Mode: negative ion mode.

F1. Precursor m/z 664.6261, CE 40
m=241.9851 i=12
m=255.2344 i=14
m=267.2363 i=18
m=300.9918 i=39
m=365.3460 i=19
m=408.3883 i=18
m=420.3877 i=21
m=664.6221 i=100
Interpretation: Tentative composition C42H82NO4-. This scan alone may not settle the call. RT = 595 s

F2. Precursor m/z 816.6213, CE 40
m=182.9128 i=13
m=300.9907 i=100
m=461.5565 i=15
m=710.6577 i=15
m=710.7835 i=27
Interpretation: Tentative composition C45H86NO11-. Another ion of the same compound would help confirm this. Much of the strong signal is not assigned to this ion. RT = 595 s

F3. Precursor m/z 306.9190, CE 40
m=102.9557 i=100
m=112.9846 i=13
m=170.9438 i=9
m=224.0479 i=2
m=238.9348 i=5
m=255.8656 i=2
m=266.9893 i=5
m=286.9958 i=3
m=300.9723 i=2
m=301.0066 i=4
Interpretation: Likely inorganic or metal-containing ion. RT = 595 s

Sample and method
Sample origin: Triticum aestivum
Instrument: Thermo Q Exactive HF-X Orbitrap
Preparation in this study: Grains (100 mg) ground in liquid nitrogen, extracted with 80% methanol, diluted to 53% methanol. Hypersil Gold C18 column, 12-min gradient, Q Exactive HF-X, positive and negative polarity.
Study design: Two high-quality wheat cultivars with different processing quality were compared by untargeted metabolomics of mature grains. The design compares cultivar ZM7698 with ZM22 (the control), with six replicates each, in positive and negative ionisation modes.
Run details: material: grain; strain: Zhoumai 22; extract: 80% methanol; method: negative polarity, C18
Study: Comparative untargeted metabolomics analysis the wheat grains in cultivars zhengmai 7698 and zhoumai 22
